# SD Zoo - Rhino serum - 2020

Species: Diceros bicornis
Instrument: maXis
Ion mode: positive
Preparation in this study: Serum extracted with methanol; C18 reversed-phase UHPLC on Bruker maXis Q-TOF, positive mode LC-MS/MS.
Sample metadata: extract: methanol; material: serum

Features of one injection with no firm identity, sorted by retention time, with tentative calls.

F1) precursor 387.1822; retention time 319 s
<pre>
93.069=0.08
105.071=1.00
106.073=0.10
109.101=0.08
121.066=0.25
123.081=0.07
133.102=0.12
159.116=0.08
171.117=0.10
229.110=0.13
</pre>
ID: C22H27O6+; most likely C22H26O6 as [M+H]+. No structure assigned.
Annotated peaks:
105.071 C8H9+
109.101 C8H13+
121.066 C8H9O+
123.081 C8H11O+
133.102 C10H13+
171.117 C13H15+
Chance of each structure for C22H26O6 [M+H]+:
Cc1ccc(C2OC3COC(c4ccc(C)cc4)OC3C(C(O)CO)O2)cc1 0.51
Cc1ccc(C2OCC(C3OC(c4ccc(C)cc4)OC3C(O)CO)O2)cc1 0.05
Cc1ccc(C2OCC(C(O)C(O)C3COC(c4ccc(C)cc4)O3)O2)cc1 0.04
not listed 0.40

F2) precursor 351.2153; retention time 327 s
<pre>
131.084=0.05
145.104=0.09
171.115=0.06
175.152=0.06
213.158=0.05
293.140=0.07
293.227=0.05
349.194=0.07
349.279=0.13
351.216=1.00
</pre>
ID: Best ion formula, uncertain: C18H32NaO5+. A better scan would help confirm this.

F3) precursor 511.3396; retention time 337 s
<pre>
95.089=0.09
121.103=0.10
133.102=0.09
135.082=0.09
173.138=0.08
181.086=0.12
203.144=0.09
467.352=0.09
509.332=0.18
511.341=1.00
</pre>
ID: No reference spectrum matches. No formula scored well. Mass differences fit CO2 to 467.352. Small ions: 135.082 C9H11O+, 133.102 C10H13+, 121.103 C9H13+.

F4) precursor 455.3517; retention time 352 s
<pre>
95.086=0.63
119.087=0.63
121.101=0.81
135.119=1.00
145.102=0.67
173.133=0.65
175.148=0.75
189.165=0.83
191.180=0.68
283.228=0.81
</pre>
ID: Ion formula C30H47O3+; adduct and structure open.
Annotated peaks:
95.086 C7H11+
121.101 C9H13+
145.102 C11H13+
173.133 C13H17+
189.165 C14H21+
191.180 C14H23+
283.228 C17H31O3+ (C13H16 lost)
Chance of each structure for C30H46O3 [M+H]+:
Betulonic acid, C=C(C)C1CCC2(C(=O)O)CCC3(C)C(CCC4C5(C)CCC(=O)C(C)(C)C5CCC43C)C12 0.06
Abruslactone A, CC12CC(OC1=O)C1(C)CCC3(C)C(=CCC4C5(C)CCC(O)C(C)(C)C5CCC43C)C1C2 0.05
3-Hydroxy-11-ursen-28,13-olide, CC1CCC23CCC4(C)C5(C)CCC6C(C)(C)C(O)CCC6(C)C5C=CC4(OC2=O)C3C1C 0.05
not listed 0.84

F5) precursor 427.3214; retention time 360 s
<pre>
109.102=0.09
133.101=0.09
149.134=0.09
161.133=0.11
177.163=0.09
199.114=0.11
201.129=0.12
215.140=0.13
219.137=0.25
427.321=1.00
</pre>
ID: Best ion formula, uncertain: C28H43O3+.

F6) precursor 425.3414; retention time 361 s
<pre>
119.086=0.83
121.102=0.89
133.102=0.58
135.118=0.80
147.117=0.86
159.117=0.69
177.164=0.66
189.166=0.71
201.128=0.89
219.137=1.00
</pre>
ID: Best ion formula, uncertain: C29H45O2+.
Annotated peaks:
119.086 C9H11+
121.102 C9H13+
133.102 C10H13+
135.118 C10H15+
147.117 C11H15+
159.117 C12H15+
177.164 C13H21+
189.166 C14H21+
201.128 C14H17O+

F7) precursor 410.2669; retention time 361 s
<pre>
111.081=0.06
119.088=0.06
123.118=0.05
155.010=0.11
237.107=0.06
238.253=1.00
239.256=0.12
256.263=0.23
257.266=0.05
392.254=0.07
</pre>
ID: Tentatively the lipid LPE O-14:1 (C19H40NO6P, [M+H]+). A better scan would help confirm this.
Annotated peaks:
111.081 C7H11O+
123.118 C9H15+
238.253 C16H32N+ (C3H9O6P lost)
256.263 C16H34NO+ (C3H7O5P lost)

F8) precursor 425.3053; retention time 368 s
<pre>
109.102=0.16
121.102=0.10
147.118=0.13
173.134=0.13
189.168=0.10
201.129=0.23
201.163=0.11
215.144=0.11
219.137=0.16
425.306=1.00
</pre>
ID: Best ion formula, uncertain: C28H41O3+.
